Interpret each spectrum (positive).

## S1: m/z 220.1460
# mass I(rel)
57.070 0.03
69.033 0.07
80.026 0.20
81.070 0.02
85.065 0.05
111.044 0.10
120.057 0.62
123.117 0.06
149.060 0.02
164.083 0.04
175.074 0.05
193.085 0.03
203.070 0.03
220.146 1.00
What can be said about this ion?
Likely formula C11H22ClNO ([M+H]+, ion C11H23ClNO+). Observed at 27 s.
Peaks:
57.070 = C4H9+ (C7H14ClNO lost)
69.033 = C4H5O+ (C7H18ClN lost)
80.026 = C2H7ClN+ (C9H16O lost)
85.065 = C5H9O+ (C6H14ClN lost)
120.057 = C5H11ClN+ (C6H12O lost)
123.117 = C9H15+ (C2H8ClNO lost)
164.083 = C7H15ClNO+ (C4H8 lost)
220.146 = precursor
Chance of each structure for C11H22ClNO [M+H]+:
CC1(C)CC(O)CC(C)(C)N1CCCl (in silico) (0.17)
something else (0.83)

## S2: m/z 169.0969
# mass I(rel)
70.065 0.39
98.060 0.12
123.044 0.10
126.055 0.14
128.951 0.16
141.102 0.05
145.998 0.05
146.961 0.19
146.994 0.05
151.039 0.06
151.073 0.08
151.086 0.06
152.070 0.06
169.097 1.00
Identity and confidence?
[M+H]+ of C8H12N2O2; best candidate, uncertain: Cyclo(-Ala-Pro), CC1N=C(O)C2CCCN2C1=O. Observed at 28 s.
Peaks:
70.065 = C4H8N+ (C4H5NO2 lost)
98.060 = C5H8NO+ (C3H5NO lost)
123.044 = C7H7O2+ (CH6N2 lost)
126.055 = C6H8NO2+ (C2H5N lost)
141.102 = C7H13N2O+ (CO lost)
151.086 = C8H11N2O+ (H2O lost)
152.070 = C8H10NO2+ (NH3 lost)
169.097 = precursor
Chance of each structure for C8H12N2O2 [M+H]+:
Cyclo(-Ala-Pro), CC1N=C(O)C2CCCN2C1=O (0.63)
something else (0.37)

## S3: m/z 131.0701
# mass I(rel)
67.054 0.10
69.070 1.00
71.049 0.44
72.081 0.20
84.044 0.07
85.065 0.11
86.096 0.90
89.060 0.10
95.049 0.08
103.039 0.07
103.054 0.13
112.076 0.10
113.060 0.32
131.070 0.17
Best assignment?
Mass differences fit H2O to 113.060, CH2O2 to 85.065, C2H4O2 to 71.049, CH2O2 + H2O to 67.054. Low-mass fragments fit 113.060 C6H9O2+, 103.039 C4H7O3+, 89.060 C4H9O2+, 85.065 C5H9O+, 84.044 C4H6NO+, 71.049 C4H7O+, 69.070 C5H9+, 67.054 C5H7+. No confident formula. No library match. Observed at 28 s.

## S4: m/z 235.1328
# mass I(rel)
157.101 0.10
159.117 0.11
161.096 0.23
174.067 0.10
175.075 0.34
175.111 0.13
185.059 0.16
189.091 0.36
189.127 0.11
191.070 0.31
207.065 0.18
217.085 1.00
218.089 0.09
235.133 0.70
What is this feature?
Ion formula C14H19O3+; adduct and structure open. Likely class: Pyrans. Observed at 29 s.
Peaks:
157.101 = C12H13+ (C2H6O3 lost)
159.117 = C12H15+ (C2H4O3 lost)
161.096 = C11H13O+ (C3H6O2 lost)
174.067 = C11H10O2+•
175.075 = C11H11O2+ (C3H8O lost)
175.111 = C12H15O+ (C2H4O2 lost)
189.091 = C12H13O2+ (C2H6O lost)
189.127 = C13H17O+ (CH2O2 lost)
191.070 = C11H11O3+ (C3H8 lost)
235.133 = precursor
Chance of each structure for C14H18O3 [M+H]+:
Phomenin B, CC=C(C)C=C(C)c1cc(OC)c(C)c(=O)o1 (0.10)
CC=C(C)C=C(C)c1oc(=O)cc(OC)c1C (0.07)
something else (0.83)

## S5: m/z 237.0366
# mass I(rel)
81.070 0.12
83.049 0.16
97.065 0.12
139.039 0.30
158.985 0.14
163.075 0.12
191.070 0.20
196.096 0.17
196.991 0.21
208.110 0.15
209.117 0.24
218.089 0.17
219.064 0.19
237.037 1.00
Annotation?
Low-mass fragments fit 139.039 C7H7O3+, 97.065 C6H9O+, 83.049 C5H7O+, 81.070 C6H9+. No confident formula. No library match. Observed at 29 s.

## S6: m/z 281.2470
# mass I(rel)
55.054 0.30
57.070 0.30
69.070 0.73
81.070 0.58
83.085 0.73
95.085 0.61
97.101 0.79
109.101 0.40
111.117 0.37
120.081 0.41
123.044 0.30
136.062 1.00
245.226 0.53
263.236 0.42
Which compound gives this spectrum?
Mass differences fit H2O to 263.236, 2 H2O to 245.226. Low-mass fragments fit 111.117 C8H15+, 109.101 C8H13+, 97.101 C7H13+, 95.085 C7H11+, 83.085 C6H11+, 81.070 C6H9+, 69.070 C5H9+, 57.070 C4H9+, 55.054 C4H7+. No confident formula. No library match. Observed at 31 s.

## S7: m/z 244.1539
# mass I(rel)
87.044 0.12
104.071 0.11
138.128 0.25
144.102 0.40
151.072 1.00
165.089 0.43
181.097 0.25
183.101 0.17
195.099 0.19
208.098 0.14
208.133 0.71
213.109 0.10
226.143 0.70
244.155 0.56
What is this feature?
Best ion formula, uncertain: C12H22NO4+. Observed at 31 s.
Peaks:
87.044 = C4H7O2+ (C8H15NO2 lost)
104.071 = C4H10NO2+ (C8H12O2 lost)
138.128 = C9H16N+ (C3H6O4 lost)
144.102 = C7H14NO2+ (C5H8O2 lost)
183.101 = C10H15O3+ (C2H7NO lost)
208.133 = C12H18NO2+ (2 H2O lost)
226.143 = C12H20NO3+ (H2O lost)
244.155 = precursor

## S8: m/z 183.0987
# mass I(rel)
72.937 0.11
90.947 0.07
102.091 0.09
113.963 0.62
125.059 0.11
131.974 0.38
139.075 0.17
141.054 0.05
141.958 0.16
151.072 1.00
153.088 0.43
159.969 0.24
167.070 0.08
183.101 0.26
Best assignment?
Best ion formula, uncertain: C6H11N6O+. May be an in-source fragment. Observed at 31 s.

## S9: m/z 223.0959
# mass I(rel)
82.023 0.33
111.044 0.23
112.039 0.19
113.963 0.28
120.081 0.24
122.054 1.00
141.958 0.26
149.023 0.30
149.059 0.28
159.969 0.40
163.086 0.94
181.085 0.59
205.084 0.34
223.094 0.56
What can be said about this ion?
Mass differences fit C2H2O to 181.085. Low-mass fragments fit 120.081 C8H10N+, 111.044 C6H7O2+. No confident formula. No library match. Observed at 31 s.

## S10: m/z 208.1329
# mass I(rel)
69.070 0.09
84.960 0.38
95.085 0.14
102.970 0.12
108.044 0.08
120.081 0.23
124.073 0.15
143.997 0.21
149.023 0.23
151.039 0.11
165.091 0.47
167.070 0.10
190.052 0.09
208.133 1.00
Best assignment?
Ion formula C12H18NO2+; adduct and structure open. A better scan would help confirm this. Observed at 32 s.

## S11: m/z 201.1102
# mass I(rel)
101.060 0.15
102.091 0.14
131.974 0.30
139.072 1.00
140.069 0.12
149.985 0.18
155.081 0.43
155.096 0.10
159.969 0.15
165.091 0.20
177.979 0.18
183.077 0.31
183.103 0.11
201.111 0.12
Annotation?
Ion formula C10H17O4+; adduct and structure open. Much of the strong signal is not assigned to this ion. Observed at 32 s.

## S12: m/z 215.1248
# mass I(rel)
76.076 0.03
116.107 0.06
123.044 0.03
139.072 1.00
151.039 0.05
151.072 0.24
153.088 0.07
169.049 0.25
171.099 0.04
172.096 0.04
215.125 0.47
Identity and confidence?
[M+H]+ of C7H14N6O2; best candidate, uncertain: 2-N,4-N-bis(methoxymethyl)-1,3,5-triazine-2,4,6-triamine, COCNc1nc(N)nc(NCOC)n1. Likely class: Triazines. Observed at 33 s.
Chance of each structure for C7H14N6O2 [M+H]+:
2-N,4-N-bis(methoxymethyl)-1,3,5-triazine-2,4,6-triamine, COCNc1nc(N)nc(NCOC)n1 (0.64)
2-N,2-N-bis(methoxymethyl)-1,3,5-triazine-2,4,6-triamine, COCN(COC)c1nc(N)nc(N)n1 (0.10)
something else (0.26)

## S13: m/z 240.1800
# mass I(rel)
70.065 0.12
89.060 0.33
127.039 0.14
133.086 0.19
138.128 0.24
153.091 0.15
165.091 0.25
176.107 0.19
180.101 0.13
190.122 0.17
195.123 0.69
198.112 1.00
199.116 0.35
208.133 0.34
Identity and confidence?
Best ion formula, uncertain: C10H26NO5+. A better scan would help confirm this. Much of the strong signal is not assigned to this ion. Observed at 33 s.

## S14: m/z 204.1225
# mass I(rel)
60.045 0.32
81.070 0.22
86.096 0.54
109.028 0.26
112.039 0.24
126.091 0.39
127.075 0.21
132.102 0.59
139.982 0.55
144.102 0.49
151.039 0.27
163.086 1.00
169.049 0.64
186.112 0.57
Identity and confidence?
Best ion formula, uncertain: C9H18NO4+. Observed at 34 s.
Peaks:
60.045 = C2H6NO+ (C7H12O3 lost)
81.070 = C6H9+ (C3H9NO4 lost)
86.096 = C5H12N+ (C4H6O4 lost)
109.028 = C6H5O2+ (C3H13NO2 lost)
112.039 = C5H6NO2+ (C4H12O2 lost)
126.091 = C7H12NO+ (C2H6O3 lost)
127.075 = C7H11O2+ (C2H7NO2 lost)
132.102 = C6H14NO2+ (C3H4O2 lost)
144.102 = C7H14NO2+ (C2H4O2 lost)
186.112 = C9H16NO3+ (H2O lost)

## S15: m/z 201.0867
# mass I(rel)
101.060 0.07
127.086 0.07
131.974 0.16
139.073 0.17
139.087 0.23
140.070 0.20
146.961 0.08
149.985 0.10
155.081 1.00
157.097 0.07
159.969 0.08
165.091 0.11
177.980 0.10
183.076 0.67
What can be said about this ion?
Likely formula C8H12N2O4 ([M+H]+, ion C8H13N2O4+). Observed at 34 s.
Peaks:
101.060 = C5H9O2+ (C3H4N2O2 lost)
127.086 = C6H11N2O+ (C2H2O3 lost)
139.087 = C7H11N2O+ (CH2O3 lost)
140.070 = C7H10NO2+ (CH3NO2 lost)
155.081 = C7H11N2O2+ (CH2O2 lost)
157.097 = C7H13N2O2+ (CO2 lost)
183.076 = C8H11N2O3+ (H2O lost)

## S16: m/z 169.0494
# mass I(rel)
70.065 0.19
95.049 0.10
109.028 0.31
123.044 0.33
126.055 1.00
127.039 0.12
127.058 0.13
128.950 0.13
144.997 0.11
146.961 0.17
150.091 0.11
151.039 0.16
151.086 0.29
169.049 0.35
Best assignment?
Mass differences fit H2O to 151.039, C2H2O to 127.039, CH2O2 to 123.044, C2H4O2 to 109.028. Low-mass fragments fit 127.039 C6H7O3+, 123.044 C7H7O2+, 109.028 C6H5O2+, 95.049 C6H7O+. No confident formula. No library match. Observed at 34 s.

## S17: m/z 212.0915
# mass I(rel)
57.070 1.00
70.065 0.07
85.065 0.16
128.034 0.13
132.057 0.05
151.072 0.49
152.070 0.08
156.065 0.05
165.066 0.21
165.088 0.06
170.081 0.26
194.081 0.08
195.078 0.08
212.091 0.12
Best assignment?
Best ion formula, uncertain: C10H14NO4+. Observed at 35 s.
Peaks:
57.070 = C4H9+ (C6H5NO4 lost)
70.065 = C4H8N+ (C6H6O4 lost)
85.065 = C5H9O+ (C5H5NO3 lost)
128.034 = C5H6NO3+ (C5H8O lost)
152.070 = C8H10NO2+ (C2H4O2 lost)
156.065 = C7H10NO3+ (C3H4O lost)
170.081 = C8H12NO3+ (C2H2O lost)
194.081 = C10H12NO3+ (H2O lost)
212.091 = precursor

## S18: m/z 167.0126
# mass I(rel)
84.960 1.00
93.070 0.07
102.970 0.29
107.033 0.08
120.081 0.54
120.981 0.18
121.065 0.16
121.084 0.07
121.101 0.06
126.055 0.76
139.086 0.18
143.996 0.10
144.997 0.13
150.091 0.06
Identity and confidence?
Probably not a sample metabolite as such: calcium adduct ion, CaC5H7N2O2+. A better scan would help confirm this. Observed at 35 s.

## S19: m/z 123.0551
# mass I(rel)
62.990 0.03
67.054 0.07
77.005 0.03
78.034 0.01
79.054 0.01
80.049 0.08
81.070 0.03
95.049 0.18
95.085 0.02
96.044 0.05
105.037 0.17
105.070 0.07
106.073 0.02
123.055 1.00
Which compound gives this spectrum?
Ion formula C6H7N2O+; adduct and structure open. Observed at 35 s.

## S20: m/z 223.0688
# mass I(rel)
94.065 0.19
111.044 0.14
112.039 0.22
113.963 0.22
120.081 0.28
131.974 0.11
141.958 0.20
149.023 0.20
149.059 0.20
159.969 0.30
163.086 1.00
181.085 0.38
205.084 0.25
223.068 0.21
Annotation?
Ion formula C8H12N2NaO4+; adduct and structure open. Another ion of the same compound would help confirm this. Much of the strong signal is not assigned to this ion. Observed at 36 s.

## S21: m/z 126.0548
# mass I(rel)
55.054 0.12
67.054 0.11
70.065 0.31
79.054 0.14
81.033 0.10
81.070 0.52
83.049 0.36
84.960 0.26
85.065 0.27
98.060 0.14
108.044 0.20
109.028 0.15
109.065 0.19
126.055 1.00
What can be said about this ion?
Ion formula C6H8NO2+; adduct and structure open. Observed at 36 s.
Peaks:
55.054 = C4H7+ (C2HNO2 lost)
67.054 = C5H7+ (CHNO2 lost)
70.065 = C4H8N+ (C2O2 lost)
81.033 = C5H5O+ (CH3NO lost)
83.049 = C5H7O+ (HNCO lost)
98.060 = C5H8NO+ (CO lost)
108.044 = C6H6NO+ (H2O lost)
109.028 = C6H5O2+ (NH3 lost)
126.055 = precursor

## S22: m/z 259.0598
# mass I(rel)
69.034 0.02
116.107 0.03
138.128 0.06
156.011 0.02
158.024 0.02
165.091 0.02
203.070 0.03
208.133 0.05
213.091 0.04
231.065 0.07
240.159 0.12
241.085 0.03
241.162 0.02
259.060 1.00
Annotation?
Best ion formula, uncertain: C14H11O5+. Observed at 37 s.

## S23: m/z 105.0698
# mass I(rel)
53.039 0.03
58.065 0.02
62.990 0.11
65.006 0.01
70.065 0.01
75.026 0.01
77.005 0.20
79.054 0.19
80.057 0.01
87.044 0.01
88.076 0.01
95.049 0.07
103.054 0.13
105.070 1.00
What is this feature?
Ion formula C8H9+; adduct and structure open. A better scan would help confirm this. Observed at 37 s.

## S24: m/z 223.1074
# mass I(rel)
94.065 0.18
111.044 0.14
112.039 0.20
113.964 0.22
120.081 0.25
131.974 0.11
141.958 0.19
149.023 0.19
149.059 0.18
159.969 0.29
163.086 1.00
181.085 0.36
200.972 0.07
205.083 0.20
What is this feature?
Best ion formula, uncertain: C11H15N2O3+. Observed at 37 s.
Peaks:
94.065 = C6H8N+ (C5H7NO3 lost)
111.044 = C6H7O2+ (C5H8N2O lost)
112.039 = C5H6NO2+ (C6H9NO lost)
120.081 = C8H10N+ (C3H5NO3 lost)
149.023 = C8H5O3+ (C3H10N2 lost)
149.059 = C9H9O2+ (C2H6N2O lost)
163.086 = C9H11N2O+ (C2H4O2 lost)
181.085 = C10H13O3+ (CH2N2 lost)

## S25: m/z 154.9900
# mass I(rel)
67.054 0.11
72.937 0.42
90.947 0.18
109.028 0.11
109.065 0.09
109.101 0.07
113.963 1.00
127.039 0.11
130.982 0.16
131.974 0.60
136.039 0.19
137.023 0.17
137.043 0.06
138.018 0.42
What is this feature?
Probably not a sample metabolite as such: iron adduct ion, FeC4H7N2O+. Observed at 38 s.

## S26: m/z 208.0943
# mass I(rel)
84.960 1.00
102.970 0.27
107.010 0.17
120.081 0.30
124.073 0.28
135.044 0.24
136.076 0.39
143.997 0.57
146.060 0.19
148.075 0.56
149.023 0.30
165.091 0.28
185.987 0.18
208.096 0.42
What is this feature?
Ion formula C9H15NNaO3+; adduct and structure open. Another ion of the same compound would help confirm this. Observed at 38 s.

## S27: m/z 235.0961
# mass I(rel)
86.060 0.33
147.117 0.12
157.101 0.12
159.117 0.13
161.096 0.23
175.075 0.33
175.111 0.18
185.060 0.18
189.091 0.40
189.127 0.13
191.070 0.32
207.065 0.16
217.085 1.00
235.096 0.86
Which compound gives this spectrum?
Likely formula C13H14O4 ([M+H]+, ion C13H15O4+). Observed at 38 s.
Peaks:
147.117 = C11H15+ (C2O4 lost)
157.101 = C12H13+ (CH2O4 lost)
161.096 = C11H13O+ (C2H2O3 lost)
175.075 = C11H11O2+ (C2H4O2 lost)
185.060 = C12H9O2+ (CH6O2 lost)
189.091 = C12H13O2+ (CH2O2 lost)
191.070 = C11H11O3+ (C2H4O lost)
207.065 = C11H11O4+ (C2H4 lost)
217.085 = C13H13O3+ (H2O lost)
235.096 = precursor

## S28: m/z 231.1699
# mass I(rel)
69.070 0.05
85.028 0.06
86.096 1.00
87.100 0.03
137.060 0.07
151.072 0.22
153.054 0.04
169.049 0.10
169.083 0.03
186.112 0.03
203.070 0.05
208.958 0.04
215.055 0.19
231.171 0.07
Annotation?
Likely formula C11H22N2O3 ([M+H]+, ion C11H23N2O3+). Likely class: Carboxylic acids and derivatives. Observed at 39 s.
Peaks:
69.070 = C5H9+ (C6H14N2O3 lost)
85.028 = C4H5O2+ (C7H18N2O lost)
86.096 = C5H12N+ (C6H11NO3 lost)
231.171 = precursor
Chance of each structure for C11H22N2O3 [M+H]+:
H-Ile-Val-OH, CCC(C)C(N)C(=O)NC(C(=O)O)C(C)C (0.06)
Leucylvaline, CC(C)CC(N)C(=O)NC(C(=O)O)C(C)C (0.04)
something else (0.90)

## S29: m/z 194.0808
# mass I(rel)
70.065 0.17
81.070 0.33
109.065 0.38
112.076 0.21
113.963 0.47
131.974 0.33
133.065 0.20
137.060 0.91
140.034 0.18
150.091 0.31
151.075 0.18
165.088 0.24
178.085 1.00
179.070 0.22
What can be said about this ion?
Ion formula C10H12NO3+; adduct and structure open. Observed at 39 s.
Peaks:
70.065 = C4H8N+ (C6H4O3 lost)
81.070 = C6H9+ (C4H3NO3 lost)
109.065 = C7H9O+ (C3H3NO2 lost)
112.076 = C6H10NO+ (C4H2O2 lost)
133.065 = C9H9O+ (CH3NO2 lost)
137.060 = C8H9O2+ (C2H3NO lost)
140.034 = C6H6NO3+ (C4H6 lost)
150.091 = C9H12NO+ (CO2 lost)
151.075 = C9H11O2+ (HNCO lost)

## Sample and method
Source: Alternaria
Acquired on: Q Exactive
Sample: extract: ethyl acetate; material: fungal culture extract; time: 3 weeks; method: C18 reverse phase, positive ESI, Q Exactive
Study: Chemical and Genetic Fungal Diversity
Repository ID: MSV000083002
